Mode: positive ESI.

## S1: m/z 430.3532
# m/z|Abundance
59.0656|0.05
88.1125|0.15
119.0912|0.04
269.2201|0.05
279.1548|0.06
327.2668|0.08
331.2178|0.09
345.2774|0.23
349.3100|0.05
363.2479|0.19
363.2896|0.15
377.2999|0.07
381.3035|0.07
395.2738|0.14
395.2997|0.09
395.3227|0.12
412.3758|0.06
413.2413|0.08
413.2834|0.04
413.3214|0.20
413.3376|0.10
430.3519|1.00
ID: Best ion formula, uncertain: C24H48NO5+. RT = 84 s

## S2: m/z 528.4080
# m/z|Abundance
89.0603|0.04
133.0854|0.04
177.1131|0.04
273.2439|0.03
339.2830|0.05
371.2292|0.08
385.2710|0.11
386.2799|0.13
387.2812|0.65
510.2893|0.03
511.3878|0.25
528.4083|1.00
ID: Best ion formula, uncertain: C26H58NO9+. This scan alone may not settle the call. RT = 68 s

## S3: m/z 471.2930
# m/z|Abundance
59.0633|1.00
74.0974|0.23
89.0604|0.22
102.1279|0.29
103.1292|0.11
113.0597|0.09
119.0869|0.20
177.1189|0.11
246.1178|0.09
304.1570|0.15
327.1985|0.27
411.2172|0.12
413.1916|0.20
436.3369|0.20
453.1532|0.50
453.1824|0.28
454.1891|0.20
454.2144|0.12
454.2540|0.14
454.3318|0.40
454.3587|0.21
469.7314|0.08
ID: Small ions: 102.1279 C6H16N+, 89.0604 C4H9O2+. RT = 51 s

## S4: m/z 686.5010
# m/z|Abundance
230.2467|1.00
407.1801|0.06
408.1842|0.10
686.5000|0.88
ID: Tentative formulas, best first: C41H68NO7+ 0.14. RT = 57 s

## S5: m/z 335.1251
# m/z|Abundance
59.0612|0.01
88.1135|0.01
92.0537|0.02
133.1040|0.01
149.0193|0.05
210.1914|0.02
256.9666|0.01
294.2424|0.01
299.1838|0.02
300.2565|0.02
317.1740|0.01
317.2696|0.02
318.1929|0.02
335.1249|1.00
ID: Ion formula C19H20NaO4+; adduct and structure open. Another ion of the same compound would help confirm this. RT = 89 s

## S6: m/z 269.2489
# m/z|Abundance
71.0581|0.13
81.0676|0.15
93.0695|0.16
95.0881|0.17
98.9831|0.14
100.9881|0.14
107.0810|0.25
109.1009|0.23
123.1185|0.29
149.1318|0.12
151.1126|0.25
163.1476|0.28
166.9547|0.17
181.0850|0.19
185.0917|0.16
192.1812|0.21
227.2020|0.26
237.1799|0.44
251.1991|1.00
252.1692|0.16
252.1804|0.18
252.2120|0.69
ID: Mass differences fit C3H6 to 227.2020. Small ions: 109.1009 C8H13+. RT = 68 s

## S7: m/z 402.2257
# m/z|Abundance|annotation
59.0628|0.06|
133.0642|1.00|C9H9O+
235.1311|0.10|C14H19O3+
251.1274|0.84|C14H19O4+
385.1997|0.36|C23H29O5+
402.2213|0.28|
ID: Best ion formula, uncertain: C23H32NO5+. RT = 59 s

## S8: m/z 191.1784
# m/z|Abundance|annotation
55.0574|0.09|
65.0382|0.11|C5H5+
67.0554|0.14|
77.0394|0.11|C6H5+
79.0557|0.16|
91.0539|0.23|C7H7+
93.0730|0.10|
105.0713|0.21|
107.0859|0.16|C8H11+
109.1045|0.09|
113.9531|0.06|
119.0871|0.27|
120.0925|0.22|C9H12+•
121.1011|0.34|C9H13+
123.1133|0.07|
133.1000|0.26|
135.1161|1.00|C10H15+
148.1192|0.10|
149.1315|0.17|C11H17+
161.1031|0.07|
175.1166|0.13|
191.1791|0.97|C14H23+ precursor
ID: Best ion formula, uncertain: C14H23+. Another ion of the same compound would help confirm this. RT = 50 s

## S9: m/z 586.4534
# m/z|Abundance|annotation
89.0623|0.02|
133.0848|0.03|C6H13O3+
155.1764|0.01|
177.1093|0.02|
184.0725|0.01|C9H12O4+•
221.1357|0.01|
309.1925|0.02|C17H27NO4+•
327.1999|0.01|C14H31O8+
415.2521|0.12|C18H39O10+
445.2526|0.01|
504.2937|0.01|
504.3356|0.01|
512.1976|0.01|
528.2992|0.01|
551.4376|0.01|
551.4923|0.01|
569.2650|0.01|
569.4261|0.11|C29H61O10+
584.4124|0.01|
584.5932|0.01|
586.4525|1.00|C29H64NO10+ precursor
ID: C29H64NO10+; most likely C29H60O10 as [M+NH4]+. No structure assigned. Class: Organooxygen compounds. This scan alone may not settle the call. RT = 79 s.
Structure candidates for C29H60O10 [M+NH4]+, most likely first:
  CCCCCCCCCCCOCCOCCOCCOCCOCCOCCOCCOCCOCCO: 0.44
  other: 0.56

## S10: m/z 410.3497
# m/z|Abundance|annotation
89.0610|0.08|
132.1381|0.05|
133.0856|0.15|
177.1144|0.04|
239.1490|0.52|C10H23O6+
268.1677|0.08|
287.2668|0.04|
328.1844|0.04|
350.1747|0.10|
369.2126|0.04|
375.2565|0.06|
393.1870|0.05|
393.3183|0.87|C21H45O6+
410.3456|1.00|C21H48NO6+ precursor
ID: C21H48NO6+; most likely C21H44O6 as [M+NH4]+. No structure assigned. This scan alone may not settle the call. RT = 87 s.
Structure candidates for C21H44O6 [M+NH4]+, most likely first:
  2-[2-[2-[2-(2-undecoxyethoxy)ethoxy]ethoxy]ethoxy]ethanol, CCCCCCCCCCCOCCOCCOCCOCCOCCO: 0.33
  CC(C)CCCCCCCCOCCOCCOCCOCCOCCO: 0.07
  CCC(C)CCCCCCCOCCOCCOCCOCCOCCO: 0.05
  CCCCCCCC(C)CCOCCOCCOCCOCCOCCO: 0.03
  other: 0.52

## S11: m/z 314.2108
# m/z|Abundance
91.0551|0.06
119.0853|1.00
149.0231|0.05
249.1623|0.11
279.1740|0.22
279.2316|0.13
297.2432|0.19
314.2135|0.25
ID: Mass differences fit H2O + NH3 to 279.1740. Tentative formulas, best first: C20H28NO2+ 0.63. If right, neutral C20H27NO2, [M+H]+. Under C20H28NO2+: main product ions: 279.1740 C20H23O+, 249.1623 C19H21+, 119.0853 C9H11+, 91.0551 C7H7+. RT = 76 s

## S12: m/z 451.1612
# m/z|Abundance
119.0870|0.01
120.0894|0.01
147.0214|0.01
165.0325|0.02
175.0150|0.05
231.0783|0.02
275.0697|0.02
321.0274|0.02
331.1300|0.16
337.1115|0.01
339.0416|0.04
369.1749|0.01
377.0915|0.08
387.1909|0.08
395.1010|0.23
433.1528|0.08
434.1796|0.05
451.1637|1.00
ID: Tentative formulas, best first: C21H28N2O7P+ 0.32. RT = 53 s

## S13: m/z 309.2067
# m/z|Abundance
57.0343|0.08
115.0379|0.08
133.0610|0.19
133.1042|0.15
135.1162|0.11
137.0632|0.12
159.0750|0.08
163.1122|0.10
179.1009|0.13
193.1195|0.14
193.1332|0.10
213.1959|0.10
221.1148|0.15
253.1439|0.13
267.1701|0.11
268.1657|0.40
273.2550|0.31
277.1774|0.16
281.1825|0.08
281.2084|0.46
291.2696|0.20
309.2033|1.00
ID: Mass differences fit C4H8 to 253.1439. Small ions: 163.1122 C11H15O+, 135.1162 C10H15+, 57.0343 C3H5O+. RT = 87 s

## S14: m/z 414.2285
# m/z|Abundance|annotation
102.1278|0.16|
107.0850|0.04|C8H11+
119.0851|0.63|C9H11+
133.0642|0.05|C9H9O+
135.0805|0.13|C9H11O+
247.1307|0.04|
263.1271|0.52|C15H19O4+
397.2007|1.00|C24H29O5+
414.2270|0.55|C24H32NO5+ precursor
ID: C24H32NO5+; most likely C24H28O5 as [M+NH4]+. No structure assigned. RT = 59 s

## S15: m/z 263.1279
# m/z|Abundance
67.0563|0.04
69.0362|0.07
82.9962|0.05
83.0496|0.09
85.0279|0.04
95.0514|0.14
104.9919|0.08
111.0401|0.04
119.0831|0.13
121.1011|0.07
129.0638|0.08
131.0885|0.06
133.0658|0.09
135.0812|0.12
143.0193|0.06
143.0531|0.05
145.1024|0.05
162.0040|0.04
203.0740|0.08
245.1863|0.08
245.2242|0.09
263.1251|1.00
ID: Small ions: 135.0812 C9H11O+, 121.1011 C9H13+, 85.0279 C4H5O2+, 83.0496 C5H7O+. RT = 66 s

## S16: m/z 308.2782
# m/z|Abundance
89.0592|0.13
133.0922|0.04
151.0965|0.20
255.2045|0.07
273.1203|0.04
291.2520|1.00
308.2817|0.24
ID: Mass differences fit NH3 to 291.2520. Small ions: 89.0592 C4H9O2+. RT = 78 s

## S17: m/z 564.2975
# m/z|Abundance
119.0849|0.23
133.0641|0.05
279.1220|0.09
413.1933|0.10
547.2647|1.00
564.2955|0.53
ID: Best ion formula, uncertain: C33H42NO7+. RT = 88 s

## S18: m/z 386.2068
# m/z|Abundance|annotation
83.0501|0.06|
133.0636|0.10|
173.0963|0.07|C12H13O+
201.1265|0.04|C14H17O+
257.0580|0.09|C11H14O5P+
313.1194|0.80|C15H22O5P+
369.1820|1.00|C19H30O5P+
386.2095|0.26|C19H33NO5P+ precursor
ID: Best ion formula, uncertain: C19H33NO5P+. RT = 53 s

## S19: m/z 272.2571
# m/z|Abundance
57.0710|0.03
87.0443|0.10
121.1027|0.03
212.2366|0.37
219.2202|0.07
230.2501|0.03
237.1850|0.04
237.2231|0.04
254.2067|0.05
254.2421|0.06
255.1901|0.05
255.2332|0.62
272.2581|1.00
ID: Mass differences fit C2H4O2 to 212.2366. Small ions: 87.0443 C4H7O2+. RT = 73 s

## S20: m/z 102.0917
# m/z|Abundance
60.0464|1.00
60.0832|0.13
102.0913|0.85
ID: Best ion formula, uncertain: C5H12NO+. RT = 86 s

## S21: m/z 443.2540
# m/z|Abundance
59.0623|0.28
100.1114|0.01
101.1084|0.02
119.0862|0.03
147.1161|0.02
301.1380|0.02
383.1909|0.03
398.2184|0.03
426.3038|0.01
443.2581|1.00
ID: Small ions: 147.1161 C11H15+, 119.0862 C9H11+. RT = 60 s

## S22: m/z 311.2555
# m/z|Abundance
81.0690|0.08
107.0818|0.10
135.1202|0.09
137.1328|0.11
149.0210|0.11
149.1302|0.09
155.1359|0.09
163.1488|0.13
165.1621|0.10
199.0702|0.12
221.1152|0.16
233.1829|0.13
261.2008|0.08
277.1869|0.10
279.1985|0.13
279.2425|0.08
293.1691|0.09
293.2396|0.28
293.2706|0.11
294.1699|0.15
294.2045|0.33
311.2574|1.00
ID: Small ions: 81.0690 C6H9+. RT = 63 s

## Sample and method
Sample origin: Mus musculus
This injection: material: tibialis anterior skeletal muscle; method: positive mode; genotype: mdx/mTR mutant; health: muscular dystrophy model
Project: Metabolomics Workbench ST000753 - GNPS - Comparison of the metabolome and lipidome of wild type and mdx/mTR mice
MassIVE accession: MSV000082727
